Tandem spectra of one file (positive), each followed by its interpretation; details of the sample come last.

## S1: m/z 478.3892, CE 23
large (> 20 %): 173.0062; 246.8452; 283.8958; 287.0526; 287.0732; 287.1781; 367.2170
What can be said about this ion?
Ion formula probably C29H52NO4+. This scan alone may not settle the call. Some main peaks are unassigned, so the spectrum may be mixed. The spectrum may be mixed. Eluted at 520 s.

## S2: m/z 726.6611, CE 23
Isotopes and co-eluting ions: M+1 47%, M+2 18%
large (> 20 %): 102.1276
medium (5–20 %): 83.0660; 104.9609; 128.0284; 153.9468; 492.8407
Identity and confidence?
Ion formula probably C44H88NO6+. This scan alone may not settle the call. Estimated probability 0.80. Eluted at 521 s.
Fragment ions: 102.1276 C6H16N+

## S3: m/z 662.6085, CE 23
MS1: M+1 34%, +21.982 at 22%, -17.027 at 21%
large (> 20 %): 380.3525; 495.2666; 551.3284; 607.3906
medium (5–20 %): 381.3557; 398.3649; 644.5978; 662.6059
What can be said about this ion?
The ion is C42H80NO4+. Some main peaks are unassigned, so the spectrum may be mixed. Eluted at 521 s.

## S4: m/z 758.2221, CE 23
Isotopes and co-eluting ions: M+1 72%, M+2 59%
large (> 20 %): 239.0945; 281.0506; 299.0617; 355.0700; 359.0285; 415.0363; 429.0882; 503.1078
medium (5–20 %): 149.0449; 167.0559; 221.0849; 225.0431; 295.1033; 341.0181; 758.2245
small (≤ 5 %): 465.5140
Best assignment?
No formula scored well. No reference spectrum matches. Eluted at 522 s.

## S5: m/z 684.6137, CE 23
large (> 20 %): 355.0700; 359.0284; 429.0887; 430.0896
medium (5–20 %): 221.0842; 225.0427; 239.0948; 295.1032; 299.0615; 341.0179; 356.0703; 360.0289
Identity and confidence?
Likely siloxane background ion. Estimated probability 0.95. The spectrum may be mixed. Eluted at 522 s.

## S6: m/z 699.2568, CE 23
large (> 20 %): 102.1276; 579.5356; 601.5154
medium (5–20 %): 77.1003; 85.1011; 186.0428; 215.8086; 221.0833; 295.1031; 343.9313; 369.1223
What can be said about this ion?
No formula scored well. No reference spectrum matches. The spectrum may be mixed. Eluted at 522 s.

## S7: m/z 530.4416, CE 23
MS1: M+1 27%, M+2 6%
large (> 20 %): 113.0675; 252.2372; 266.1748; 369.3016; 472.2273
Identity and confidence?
Ion formula probably C30H60NO6+. Eluted at 522 s.

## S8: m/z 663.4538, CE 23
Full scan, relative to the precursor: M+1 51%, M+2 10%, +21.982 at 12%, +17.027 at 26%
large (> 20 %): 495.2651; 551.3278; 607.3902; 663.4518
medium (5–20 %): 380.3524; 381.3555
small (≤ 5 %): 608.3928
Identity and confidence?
Likely Tris(2,4-di-tert-butylphenyl)phosphate, CC(C)(C)c1ccc(OP(=O)(Oc2ccc(C(C)(C)C)cc2C(C)(C)C)Oc2ccc(C(C)(C)C)cc2C(C)(C)C)c(C(C)(C)C)c1 (C42H63O4P, [M+H]+). Estimated probability 0.78. Eluted at 523 s.
Structure candidates for C42H63O4P [M+H]+, most likely first: Tris(2,4-di-tert-butylphenyl)phosphate, CC(C)(C)c1ccc(OP(=O)(Oc2ccc(C(C)(C)C)cc2C(C)(C)C)Oc2ccc(C(C)(C)C)cc2C(C)(C)C)c(C(C)(C)C)c1: 78% | none of these: 22%
Fragment ions: 495.2651 C30H40O4P+ | 551.3278 C34H48O4P+ | 607.3902 C38H56O4P+ (C4H8 lost) | 663.4518 C42H64O4P+ (precursor)

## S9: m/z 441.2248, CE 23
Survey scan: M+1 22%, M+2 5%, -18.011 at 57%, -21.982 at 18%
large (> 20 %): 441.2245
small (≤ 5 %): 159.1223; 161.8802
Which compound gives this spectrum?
Ion formula probably C24H34NaO6+. Another ion of the same compound would help confirm this. Eluted at 523 s.

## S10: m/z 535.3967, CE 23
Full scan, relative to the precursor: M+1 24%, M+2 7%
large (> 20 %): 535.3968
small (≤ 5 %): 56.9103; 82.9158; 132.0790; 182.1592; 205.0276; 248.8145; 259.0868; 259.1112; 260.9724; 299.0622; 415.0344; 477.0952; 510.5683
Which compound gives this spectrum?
Ion formula probably C30H56NaO6+. Another ion of the same compound would help confirm this. Eluted at 524 s.

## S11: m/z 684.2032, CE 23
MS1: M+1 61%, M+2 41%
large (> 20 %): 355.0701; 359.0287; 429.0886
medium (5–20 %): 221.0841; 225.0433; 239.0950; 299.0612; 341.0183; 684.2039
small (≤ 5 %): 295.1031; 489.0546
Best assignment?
Likely siloxane background ion. Estimated probability 0.95. Eluted at 524 s.

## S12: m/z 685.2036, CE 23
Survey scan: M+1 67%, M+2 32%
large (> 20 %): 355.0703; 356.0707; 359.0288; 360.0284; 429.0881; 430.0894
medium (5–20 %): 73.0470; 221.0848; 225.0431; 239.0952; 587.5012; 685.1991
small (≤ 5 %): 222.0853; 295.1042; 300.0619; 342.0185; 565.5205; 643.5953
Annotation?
Likely siloxane background ion. Estimated probability 0.95. Eluted at 524 s.

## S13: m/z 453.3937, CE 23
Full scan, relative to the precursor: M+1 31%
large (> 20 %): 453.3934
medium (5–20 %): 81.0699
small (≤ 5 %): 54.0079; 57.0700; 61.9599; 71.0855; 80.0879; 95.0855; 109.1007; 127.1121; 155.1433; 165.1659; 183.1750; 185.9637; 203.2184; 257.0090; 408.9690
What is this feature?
Ion formula probably C28H53O4+. Eluted at 524 s.
Fragment ions: 57.0700 C4H9+ | 71.0855 C5H11+ | 81.0699 C6H9+ | 95.0855 C7H11+ | 109.1007 C8H13+ | 127.1121 C8H15O+ | 155.1433 C10H19O+ | 183.1750 C12H23O+ | 453.3934 C28H53O4+ (precursor)

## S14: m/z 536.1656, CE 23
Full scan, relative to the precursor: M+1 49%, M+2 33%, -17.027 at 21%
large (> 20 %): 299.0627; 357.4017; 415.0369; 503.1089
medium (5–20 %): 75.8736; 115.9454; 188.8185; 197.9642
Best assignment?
Likely siloxane background ion. Estimated probability 0.95. Eluted at 525 s.

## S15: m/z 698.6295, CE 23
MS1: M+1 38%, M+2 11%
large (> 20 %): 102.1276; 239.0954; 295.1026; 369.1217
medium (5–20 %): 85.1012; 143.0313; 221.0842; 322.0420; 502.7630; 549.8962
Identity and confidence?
Ion formula probably C42H84NO6+. This scan alone may not settle the call. Eluted at 525 s.

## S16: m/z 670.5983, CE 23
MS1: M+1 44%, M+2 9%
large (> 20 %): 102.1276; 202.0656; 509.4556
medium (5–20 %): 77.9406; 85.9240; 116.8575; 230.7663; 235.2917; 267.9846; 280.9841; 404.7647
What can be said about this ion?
Ion formula probably C40H80NO6+. Eluted at 526 s.

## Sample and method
Organism: Homo sapiens
Acquired on: Thermo Orbitrap Exploris 240
Study design: Human fibroblasts were infected with HCMV or mock-infected and fed a deuterium-labeled LPC(17:0) tracer or ethanol vehicle. Lipids were extracted at 24, 48 and 72 hours post infection to measure PC synthesis via the Lands cycle.
Run details: time: 48 hours post infection; treatment: HCMV infection (TB40/E-GFP); strain: HFF-hTERT fibroblasts; material: cultured fibroblast cells; chromatography: Reversed phase; Phenomenex Kinetex C18 (100 x 2.1mm,2.6um)
Data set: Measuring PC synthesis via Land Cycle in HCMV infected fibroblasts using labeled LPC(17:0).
